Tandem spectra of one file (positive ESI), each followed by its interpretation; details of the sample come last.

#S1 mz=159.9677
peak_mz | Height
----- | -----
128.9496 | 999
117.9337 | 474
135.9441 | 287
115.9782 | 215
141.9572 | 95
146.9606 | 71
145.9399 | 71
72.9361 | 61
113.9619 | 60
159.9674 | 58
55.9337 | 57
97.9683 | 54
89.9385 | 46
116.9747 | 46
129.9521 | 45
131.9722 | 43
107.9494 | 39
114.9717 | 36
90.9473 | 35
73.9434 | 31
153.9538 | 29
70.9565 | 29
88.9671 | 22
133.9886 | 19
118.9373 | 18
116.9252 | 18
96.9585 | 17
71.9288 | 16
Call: Likely inorganic or metal-containing ion. Estimated probability 0.80. Eluted at 1183 s.

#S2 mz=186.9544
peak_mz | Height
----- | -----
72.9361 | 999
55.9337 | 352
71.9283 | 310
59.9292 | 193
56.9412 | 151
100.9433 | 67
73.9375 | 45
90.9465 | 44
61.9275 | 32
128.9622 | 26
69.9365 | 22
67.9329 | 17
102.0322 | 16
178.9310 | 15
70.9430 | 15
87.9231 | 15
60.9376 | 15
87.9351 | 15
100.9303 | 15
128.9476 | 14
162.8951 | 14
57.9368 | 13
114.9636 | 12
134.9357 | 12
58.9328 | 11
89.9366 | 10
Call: Likely inorganic or metal-containing ion. Estimated probability 0.80. Eluted at 1186 s.

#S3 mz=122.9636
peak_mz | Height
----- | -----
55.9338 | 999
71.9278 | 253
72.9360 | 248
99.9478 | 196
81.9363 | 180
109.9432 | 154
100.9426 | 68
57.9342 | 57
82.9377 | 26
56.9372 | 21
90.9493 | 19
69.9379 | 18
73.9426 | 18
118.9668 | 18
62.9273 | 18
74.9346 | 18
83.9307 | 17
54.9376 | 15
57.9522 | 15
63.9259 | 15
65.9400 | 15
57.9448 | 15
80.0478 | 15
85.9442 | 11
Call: Likely inorganic or metal-containing ion. Estimated probability 0.80. Eluted at 1186 s.

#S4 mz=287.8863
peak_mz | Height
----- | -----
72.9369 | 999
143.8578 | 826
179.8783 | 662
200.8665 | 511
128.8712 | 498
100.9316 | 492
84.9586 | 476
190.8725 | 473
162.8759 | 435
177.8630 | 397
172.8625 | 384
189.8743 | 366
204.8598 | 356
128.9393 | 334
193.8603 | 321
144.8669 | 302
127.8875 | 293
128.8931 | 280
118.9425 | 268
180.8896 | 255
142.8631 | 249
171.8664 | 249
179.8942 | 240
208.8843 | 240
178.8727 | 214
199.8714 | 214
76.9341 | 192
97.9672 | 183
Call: Likely inorganic or metal-containing ion. Estimated probability 0.65. Eluted at 1189 s.

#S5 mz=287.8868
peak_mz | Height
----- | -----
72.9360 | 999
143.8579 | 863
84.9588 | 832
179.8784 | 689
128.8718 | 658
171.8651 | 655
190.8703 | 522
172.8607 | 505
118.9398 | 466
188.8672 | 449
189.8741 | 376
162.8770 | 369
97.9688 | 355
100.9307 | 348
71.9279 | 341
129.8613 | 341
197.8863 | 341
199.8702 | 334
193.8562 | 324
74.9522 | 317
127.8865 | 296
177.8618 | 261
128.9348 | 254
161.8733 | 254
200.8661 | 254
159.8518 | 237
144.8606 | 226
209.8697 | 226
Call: Likely inorganic or metal-containing ion. Estimated probability 0.65. Eluted at 1190 s.

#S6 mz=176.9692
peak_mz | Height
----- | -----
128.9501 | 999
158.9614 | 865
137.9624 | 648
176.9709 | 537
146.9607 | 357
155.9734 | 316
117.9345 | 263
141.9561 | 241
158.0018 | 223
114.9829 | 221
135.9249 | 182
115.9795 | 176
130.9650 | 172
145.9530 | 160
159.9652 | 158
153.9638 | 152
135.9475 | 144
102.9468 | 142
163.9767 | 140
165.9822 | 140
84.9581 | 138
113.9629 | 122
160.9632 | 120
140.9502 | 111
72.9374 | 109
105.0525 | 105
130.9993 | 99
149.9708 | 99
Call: Likely inorganic or metal-containing ion. Estimated probability 0.65. Eluted at 1192 s.

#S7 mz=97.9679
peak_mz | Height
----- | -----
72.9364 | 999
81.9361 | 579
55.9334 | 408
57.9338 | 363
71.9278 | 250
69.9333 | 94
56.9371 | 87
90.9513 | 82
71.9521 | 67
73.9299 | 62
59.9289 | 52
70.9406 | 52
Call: Likely inorganic or metal-containing ion. Estimated probability 0.80. Eluted at 1182 s.

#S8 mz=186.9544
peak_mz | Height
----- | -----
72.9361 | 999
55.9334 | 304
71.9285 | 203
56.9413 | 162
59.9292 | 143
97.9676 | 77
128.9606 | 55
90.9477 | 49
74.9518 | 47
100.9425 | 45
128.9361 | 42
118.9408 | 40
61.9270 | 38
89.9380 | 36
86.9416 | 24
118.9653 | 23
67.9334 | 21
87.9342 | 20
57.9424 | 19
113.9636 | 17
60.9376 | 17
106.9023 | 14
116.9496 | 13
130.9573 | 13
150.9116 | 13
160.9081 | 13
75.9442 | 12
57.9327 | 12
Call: Likely inorganic or metal-containing ion. Estimated probability 0.80. Eluted at 1185 s.

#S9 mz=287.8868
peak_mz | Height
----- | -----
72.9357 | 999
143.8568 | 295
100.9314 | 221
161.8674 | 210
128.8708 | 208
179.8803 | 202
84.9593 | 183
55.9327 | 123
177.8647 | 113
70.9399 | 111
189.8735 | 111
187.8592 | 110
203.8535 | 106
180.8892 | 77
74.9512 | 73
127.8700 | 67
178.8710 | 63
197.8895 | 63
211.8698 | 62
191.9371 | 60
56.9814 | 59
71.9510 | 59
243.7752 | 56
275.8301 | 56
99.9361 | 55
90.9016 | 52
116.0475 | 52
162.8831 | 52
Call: Likely inorganic or metal-containing ion. Estimated probability 0.65. Eluted at 1191 s.

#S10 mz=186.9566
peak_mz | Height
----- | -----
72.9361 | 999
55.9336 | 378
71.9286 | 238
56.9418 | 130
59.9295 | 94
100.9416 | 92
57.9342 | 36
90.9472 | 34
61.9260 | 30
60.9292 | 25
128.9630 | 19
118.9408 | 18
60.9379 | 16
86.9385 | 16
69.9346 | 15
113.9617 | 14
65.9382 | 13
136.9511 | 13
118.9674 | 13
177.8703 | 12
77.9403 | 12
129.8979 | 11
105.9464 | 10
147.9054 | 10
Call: Likely inorganic or metal-containing ion. Estimated probability 0.80. Eluted at 1187 s.

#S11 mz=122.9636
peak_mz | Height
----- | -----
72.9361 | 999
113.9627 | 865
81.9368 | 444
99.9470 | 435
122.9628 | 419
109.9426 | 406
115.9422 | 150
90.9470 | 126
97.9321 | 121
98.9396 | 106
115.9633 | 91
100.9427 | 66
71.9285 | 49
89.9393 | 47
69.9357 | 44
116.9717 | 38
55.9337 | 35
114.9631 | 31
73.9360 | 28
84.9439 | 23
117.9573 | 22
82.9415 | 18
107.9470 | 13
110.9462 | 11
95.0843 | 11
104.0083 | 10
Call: Likely inorganic or metal-containing ion. Estimated probability 0.80. Eluted at 1186 s.

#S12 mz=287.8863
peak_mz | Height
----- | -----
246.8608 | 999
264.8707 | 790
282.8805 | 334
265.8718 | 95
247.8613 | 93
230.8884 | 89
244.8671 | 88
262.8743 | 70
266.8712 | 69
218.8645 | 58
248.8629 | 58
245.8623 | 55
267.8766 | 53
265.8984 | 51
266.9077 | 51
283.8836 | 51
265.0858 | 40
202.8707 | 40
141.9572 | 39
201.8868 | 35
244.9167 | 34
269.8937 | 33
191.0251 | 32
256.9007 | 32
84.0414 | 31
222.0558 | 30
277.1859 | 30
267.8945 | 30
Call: Likely inorganic or metal-containing ion. Estimated probability 0.80. Eluted at 1188 s.

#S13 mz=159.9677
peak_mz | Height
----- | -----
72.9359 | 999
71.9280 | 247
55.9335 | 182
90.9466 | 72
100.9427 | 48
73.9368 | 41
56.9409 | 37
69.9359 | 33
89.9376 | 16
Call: Likely inorganic or metal-containing ion. Estimated probability 0.80. Eluted at 1183 s.

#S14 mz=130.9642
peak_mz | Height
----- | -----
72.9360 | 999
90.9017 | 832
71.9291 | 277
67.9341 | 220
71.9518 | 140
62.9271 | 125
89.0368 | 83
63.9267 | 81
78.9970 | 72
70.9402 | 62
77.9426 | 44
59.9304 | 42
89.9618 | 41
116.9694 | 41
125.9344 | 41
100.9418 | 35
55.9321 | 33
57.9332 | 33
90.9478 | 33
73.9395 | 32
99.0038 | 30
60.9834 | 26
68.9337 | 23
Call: Likely inorganic or metal-containing ion. Estimated probability 0.65. Eluted at 1191 s.

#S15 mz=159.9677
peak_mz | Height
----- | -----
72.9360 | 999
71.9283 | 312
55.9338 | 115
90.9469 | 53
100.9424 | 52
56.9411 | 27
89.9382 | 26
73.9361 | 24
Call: Likely inorganic or metal-containing ion. Estimated probability 0.80. Eluted at 1183 s.

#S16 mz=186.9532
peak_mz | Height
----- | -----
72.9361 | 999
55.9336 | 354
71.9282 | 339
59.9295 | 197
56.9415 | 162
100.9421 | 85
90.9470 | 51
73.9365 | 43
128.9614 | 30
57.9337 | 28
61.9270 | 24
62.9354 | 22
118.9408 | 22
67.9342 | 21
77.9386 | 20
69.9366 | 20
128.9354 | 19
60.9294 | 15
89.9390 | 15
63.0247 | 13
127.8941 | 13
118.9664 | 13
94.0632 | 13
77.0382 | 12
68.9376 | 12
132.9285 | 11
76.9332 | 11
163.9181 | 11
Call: Likely inorganic or metal-containing ion. Estimated probability 0.80. Eluted at 1190 s.

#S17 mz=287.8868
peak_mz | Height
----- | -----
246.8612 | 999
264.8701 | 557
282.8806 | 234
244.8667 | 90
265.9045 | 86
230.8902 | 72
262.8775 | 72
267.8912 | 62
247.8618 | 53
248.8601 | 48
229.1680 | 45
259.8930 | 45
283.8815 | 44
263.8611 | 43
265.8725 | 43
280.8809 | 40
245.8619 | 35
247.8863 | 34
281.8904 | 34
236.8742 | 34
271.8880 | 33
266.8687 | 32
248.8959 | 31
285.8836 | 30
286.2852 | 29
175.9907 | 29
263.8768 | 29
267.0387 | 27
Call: Likely inorganic or metal-containing ion. Estimated probability 0.80. Eluted at 1190 s.

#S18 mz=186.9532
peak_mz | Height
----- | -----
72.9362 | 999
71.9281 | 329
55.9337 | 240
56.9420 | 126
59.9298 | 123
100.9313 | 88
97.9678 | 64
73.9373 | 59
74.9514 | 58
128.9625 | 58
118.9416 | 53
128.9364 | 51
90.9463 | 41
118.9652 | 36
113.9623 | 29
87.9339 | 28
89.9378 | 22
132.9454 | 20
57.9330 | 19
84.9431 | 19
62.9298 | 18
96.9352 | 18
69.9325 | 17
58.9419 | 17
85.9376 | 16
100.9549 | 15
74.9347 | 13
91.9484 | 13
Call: Likely inorganic or metal-containing ion. Estimated probability 0.80. Eluted at 1190 s.

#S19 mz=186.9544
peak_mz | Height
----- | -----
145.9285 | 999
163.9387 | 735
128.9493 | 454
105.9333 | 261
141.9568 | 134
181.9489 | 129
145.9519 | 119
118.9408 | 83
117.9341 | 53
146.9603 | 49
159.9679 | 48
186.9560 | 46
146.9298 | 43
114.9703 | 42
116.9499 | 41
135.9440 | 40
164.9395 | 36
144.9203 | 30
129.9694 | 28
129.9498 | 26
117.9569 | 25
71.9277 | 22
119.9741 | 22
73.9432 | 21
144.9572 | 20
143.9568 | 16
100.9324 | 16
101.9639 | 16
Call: Likely inorganic or metal-containing ion. Estimated probability 0.80. Eluted at 1185 s.

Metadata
MS platform: impact
Sample: run type: blank; method: RP UPLC C18, Bruker impact II qTOF
Study: qTOF data for P. camemberti grown with E. coli or P. psychrophila
